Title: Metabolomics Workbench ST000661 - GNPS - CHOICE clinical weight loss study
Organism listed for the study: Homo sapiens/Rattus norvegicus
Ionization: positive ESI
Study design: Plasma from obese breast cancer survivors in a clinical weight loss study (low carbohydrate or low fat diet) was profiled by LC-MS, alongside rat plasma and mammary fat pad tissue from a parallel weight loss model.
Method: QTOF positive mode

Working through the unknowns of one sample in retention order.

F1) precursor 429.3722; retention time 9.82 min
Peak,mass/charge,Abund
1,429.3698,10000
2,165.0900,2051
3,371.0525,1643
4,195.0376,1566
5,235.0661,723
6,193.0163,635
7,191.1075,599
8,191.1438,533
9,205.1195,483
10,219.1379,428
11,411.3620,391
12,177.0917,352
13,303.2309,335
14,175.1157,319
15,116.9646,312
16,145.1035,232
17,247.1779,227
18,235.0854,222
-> Precursor loses H2O to 411.3620.

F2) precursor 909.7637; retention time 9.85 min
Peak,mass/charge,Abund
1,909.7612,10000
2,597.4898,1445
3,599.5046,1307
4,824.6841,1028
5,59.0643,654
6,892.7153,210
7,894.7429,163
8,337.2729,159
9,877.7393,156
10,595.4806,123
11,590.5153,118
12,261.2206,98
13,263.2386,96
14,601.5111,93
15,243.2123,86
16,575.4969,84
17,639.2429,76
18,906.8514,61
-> Tentative composition C57H101N2O6+. This ion alone may not settle the call. Estimated probability 0.85.
Peaks: 909.7612 C57H101N2O6+ (precursor); 894.7429 C56H98N2O6+•; 877.7393 C56H97N2O5+ (CH4O lost); 599.5046 C39H67O4+; 597.4898 C39H65O4+; 590.5153 C37H68NO4+; 337.2729 C21H37O3+; 263.2386 C18H31O+; 261.2206 C18H29O+; 243.2123 C18H27+

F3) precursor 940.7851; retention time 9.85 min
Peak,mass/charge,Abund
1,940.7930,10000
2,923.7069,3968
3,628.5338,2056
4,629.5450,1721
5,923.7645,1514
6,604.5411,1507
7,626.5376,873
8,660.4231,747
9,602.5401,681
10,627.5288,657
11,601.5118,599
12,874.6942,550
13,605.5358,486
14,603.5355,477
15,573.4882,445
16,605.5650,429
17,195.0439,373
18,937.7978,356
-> Tentative composition C59H104NO7+. The selected precursor is its M+2 isotope peak. Estimated probability 0.60.

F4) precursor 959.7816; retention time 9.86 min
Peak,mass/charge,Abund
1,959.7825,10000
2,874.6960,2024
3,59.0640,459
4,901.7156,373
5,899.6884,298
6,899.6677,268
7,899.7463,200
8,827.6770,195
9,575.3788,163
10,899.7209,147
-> Tentative composition C61H103N2O6+. This ion alone may not settle the call. Estimated probability 0.61.
Peaks: 959.7825 C61H103N2O6+ (precursor); 901.7156 C58H95NO6+•; 899.7463 C60H99O5+ (CH4N2O lost); 899.7209 C58H95N2O5+ (C3H8O lost); 874.6960 C56H92NO6+ (C5H11N lost)

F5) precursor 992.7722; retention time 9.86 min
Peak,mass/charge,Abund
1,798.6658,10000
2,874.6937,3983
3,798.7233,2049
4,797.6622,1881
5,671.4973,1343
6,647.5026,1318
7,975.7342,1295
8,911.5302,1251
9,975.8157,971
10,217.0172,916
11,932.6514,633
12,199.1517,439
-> Tentative composition C65H102NO6+. Estimated probability 0.62.
Peaks: 874.6937 C56H92NO6+; 798.7233 C56H94O2+•; 798.6658 C50H88NO6+; 647.5026 C43H67O4+

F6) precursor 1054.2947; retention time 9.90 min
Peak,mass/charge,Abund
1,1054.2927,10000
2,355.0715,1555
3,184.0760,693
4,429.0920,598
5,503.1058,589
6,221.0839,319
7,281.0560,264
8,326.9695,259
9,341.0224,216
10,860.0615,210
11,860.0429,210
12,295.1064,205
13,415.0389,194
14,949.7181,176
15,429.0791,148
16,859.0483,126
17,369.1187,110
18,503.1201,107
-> Reads as siloxane background ion. Estimated probability 0.95.

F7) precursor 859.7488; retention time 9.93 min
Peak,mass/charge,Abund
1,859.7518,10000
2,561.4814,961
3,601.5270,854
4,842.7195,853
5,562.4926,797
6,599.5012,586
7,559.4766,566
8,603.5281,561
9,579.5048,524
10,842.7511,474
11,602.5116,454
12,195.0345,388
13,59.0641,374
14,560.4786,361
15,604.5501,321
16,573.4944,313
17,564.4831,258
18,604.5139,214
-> Tentative composition C53H99N2O6+. This ion alone may not settle the call. Estimated probability 0.61.
Peaks: 859.7518 C53H99N2O6+ (precursor); 842.7511 C53H98N2O5+•; 842.7195 C53H96NO6+ (NH3 lost); 604.5501 C35H74NO6+; 603.5281 C34H71N2O6+; 602.5116 C38H68NO4+; 561.4814 C31H65N2O6+; 559.4766 C36H63O4+

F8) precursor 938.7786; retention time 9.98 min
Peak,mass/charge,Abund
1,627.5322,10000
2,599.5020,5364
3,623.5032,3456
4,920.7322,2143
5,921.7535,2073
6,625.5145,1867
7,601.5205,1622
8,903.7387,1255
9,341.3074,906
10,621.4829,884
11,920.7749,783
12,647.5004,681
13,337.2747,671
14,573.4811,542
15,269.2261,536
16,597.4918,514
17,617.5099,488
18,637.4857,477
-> Precursor loses NH3 to 921.7535, H2O + NH3 to 903.7387.

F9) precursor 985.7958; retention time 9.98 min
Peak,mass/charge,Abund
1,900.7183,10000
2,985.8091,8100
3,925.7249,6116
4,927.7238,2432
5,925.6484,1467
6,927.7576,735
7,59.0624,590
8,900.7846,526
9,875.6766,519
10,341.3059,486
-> Tentative composition C63H105N2O6+. This ion alone may not settle the call. Estimated probability 0.65.
Peaks: 985.8091 C63H105N2O6+ (precursor); 927.7576 C60H99N2O5+ (C3H6O lost); 927.7238 C59H95N2O6+ (C4H10 lost); 925.7249 C61H97O6+ (C2H8N2 lost); 900.7846 C60H102NO4+ (C3H3NO2 lost); 900.7183 C59H96O6+•; 341.3059 C21H41O3+

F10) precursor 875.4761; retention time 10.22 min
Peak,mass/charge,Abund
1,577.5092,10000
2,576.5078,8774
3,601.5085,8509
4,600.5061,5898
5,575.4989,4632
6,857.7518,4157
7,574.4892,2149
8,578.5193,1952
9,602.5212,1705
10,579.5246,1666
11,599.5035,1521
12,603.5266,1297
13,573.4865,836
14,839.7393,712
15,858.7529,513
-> Tentative composition C45H72NaO15+. This spectrum alone may not be enough to confirm it.

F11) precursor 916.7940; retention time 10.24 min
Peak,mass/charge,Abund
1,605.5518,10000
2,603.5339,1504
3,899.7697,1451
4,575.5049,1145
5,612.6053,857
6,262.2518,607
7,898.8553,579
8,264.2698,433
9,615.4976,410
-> Tentative composition C57H106NO7+.
Peaks: 899.7697 C57H103O7+ (NH3 lost); 615.4976 C39H67O5+; 605.5518 C39H73O4+; 603.5339 C39H71O4+; 575.5049 C37H67O4+; 264.2698 C18H34N+; 262.2518 C18H32N+

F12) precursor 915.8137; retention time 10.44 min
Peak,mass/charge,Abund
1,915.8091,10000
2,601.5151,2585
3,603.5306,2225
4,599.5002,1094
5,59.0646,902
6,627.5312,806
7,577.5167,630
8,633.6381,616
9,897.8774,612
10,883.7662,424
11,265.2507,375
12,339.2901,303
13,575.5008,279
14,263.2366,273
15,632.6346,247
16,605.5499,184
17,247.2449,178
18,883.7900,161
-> Tentative composition C57H107N2O6+. This ion alone may not settle the call. Estimated probability 0.84.
Peaks: 915.8091 C57H107N2O6+ (precursor); 883.7900 C56H103N2O5+ (CH4O lost); 883.7662 C56H101NO6+•; 633.6381 C46H81+; 632.6346 C42H82NO2+; 627.5312 C36H71N2O6+; 603.5306 C34H71N2O6+; 601.5151 C34H69N2O6+; 599.5002 C34H67N2O6+; 339.2901 C21H39O3+; 263.2366 C18H31O+

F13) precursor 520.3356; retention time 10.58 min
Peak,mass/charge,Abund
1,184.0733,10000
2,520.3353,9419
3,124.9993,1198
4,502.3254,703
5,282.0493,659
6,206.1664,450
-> Tentative formulas, best first: C24H52NNaO7P+ (score 0.27, explains 94%).

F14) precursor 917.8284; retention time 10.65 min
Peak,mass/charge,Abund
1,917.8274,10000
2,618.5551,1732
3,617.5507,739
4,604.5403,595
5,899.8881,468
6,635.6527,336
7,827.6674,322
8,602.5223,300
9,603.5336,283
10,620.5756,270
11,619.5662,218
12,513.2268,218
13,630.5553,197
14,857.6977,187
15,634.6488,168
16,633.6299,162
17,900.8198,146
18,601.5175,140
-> Tentative composition C57H109N2O6+. This ion alone may not settle the call. Estimated probability 0.52.
Peaks: 917.8274 C57H109N2O6+ (precursor); 635.6527 C46H83+; 634.6488 C42H84NO2+; 633.6299 C41H81N2O2+

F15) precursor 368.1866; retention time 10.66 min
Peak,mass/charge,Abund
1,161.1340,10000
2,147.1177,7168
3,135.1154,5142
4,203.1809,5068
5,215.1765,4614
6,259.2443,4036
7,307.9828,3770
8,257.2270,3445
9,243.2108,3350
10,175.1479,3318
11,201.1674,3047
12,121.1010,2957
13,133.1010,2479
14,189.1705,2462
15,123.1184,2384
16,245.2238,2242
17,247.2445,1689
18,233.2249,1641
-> Tentative composition C22H26NO4+. This scan alone may not settle the call.

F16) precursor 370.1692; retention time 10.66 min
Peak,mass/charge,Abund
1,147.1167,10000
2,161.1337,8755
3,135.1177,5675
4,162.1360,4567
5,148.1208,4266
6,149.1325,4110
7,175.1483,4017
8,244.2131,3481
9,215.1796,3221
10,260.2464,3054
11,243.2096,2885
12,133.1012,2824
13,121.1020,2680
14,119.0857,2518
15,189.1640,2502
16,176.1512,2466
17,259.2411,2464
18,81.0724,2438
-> Low-mass fragments fit 161.1337 C12H17+, 149.1325 C11H17+, 147.1167 C11H15+, 135.1177 C10H15+, 133.1012 C10H13+, 121.1020 C9H13+, 119.0857 C9H11+.

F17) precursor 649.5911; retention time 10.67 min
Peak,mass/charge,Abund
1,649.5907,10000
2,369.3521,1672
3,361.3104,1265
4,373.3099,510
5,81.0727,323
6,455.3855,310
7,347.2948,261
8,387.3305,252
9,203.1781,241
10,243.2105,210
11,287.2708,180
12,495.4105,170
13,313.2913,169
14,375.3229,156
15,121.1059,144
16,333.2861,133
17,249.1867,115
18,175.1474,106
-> Tentatively the lipid CE 18:2 (C45H76O2, [M+H]+). Estimated probability 0.54.
Peaks: 649.5907 C45H77O2+ (precursor); 373.3099 C25H41O2+; 369.3521 C27H45+; 361.3104 C24H41O2+; 347.2948 C23H39O2+; 313.2913 C23H37+; 249.1867 C16H25O2+; 243.2105 C18H27+; 175.1474 C13H19+

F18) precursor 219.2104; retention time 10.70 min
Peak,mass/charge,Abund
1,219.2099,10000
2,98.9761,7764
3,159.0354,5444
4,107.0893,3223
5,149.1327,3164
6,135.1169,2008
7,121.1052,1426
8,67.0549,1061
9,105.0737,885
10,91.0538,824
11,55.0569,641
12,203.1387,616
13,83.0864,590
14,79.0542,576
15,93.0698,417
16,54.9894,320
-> Tentative composition C16H27+. This scan alone may not settle the call.

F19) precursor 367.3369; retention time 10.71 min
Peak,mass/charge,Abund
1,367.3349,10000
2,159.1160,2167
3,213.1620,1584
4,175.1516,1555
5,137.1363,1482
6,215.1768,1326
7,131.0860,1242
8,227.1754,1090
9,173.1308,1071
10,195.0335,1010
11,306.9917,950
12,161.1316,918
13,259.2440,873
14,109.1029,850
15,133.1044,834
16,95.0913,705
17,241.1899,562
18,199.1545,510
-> Ion formula C27H43+; adduct and structure open.

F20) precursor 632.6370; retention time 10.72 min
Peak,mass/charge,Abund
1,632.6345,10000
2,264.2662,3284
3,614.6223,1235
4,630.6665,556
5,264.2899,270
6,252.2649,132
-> Tentative composition C42H82NO2+.

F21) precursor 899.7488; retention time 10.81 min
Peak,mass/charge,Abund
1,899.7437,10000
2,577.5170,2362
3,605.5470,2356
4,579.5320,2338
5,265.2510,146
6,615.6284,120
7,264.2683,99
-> Tentative composition C55H104KO6+.
Peaks: 899.7437 C55H104KO6+ (precursor); 605.5470 C41H74K+; 577.5170 C37H69O4+

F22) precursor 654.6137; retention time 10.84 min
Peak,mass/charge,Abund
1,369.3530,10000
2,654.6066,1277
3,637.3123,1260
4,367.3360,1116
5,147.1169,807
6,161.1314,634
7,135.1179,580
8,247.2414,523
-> Low-mass fragments fit 147.1169 C11H15+, 135.1179 C10H15+.

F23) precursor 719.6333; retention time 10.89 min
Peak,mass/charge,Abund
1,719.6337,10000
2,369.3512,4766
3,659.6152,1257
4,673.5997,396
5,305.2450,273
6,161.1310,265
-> Tentatively CCCCCc1oc(CCCCCCCCCCC(=O)OC2CCC3(C)C(=CCC4C3CCC3(C)C(C(C)CCCC(C)C)CCC43)C2)c(C)c1C or a related isomer (C49H82O3, [M+H]+). Class: Steroids and steroid derivatives. This scan alone may not settle the call. Estimated probability 0.51.
Structure candidates for C49H82O3 [M+H]+, most likely first: CCCCCc1oc(CCCCCCCCCCC(=O)OC2CCC3(C)C(=CCC4C3CCC3(C)C(C(C)CCCC(C)C)CCC43)C2)c(C)c1C (15%); CCCc1oc(CCCCCCCCCCCCC(=O)OC2CCC3(C)C(=CCC4C3CCC3(C)C(C(C)CCCC(C)C)CCC43)C2)c(C)c1C (11%); none of these (74%)
Peaks: 719.6337 C49H83O3+ (precursor); 659.6152 C47H79O+ (C2H4O2 lost); 369.3512 C27H45+

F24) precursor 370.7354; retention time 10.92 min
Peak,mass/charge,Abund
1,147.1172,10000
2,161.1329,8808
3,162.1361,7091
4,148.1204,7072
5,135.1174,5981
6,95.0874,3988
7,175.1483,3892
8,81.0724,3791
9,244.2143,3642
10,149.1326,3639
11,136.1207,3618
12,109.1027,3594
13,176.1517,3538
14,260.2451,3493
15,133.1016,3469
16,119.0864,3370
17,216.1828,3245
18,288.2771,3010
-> Low-mass fragments fit 161.1329 C12H17+, 149.1326 C11H17+, 147.1172 C11H15+, 135.1174 C10H15+, 133.1016 C10H13+, 119.0864 C9H11+.

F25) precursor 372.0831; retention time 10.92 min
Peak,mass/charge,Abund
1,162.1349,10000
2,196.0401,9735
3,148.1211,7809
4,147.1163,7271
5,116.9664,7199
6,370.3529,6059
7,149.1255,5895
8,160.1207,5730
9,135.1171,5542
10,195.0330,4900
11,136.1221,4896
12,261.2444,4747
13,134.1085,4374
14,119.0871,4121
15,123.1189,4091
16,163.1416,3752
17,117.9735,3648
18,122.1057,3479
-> Low-mass fragments fit 147.1163 C11H15+, 135.1171 C10H15+.
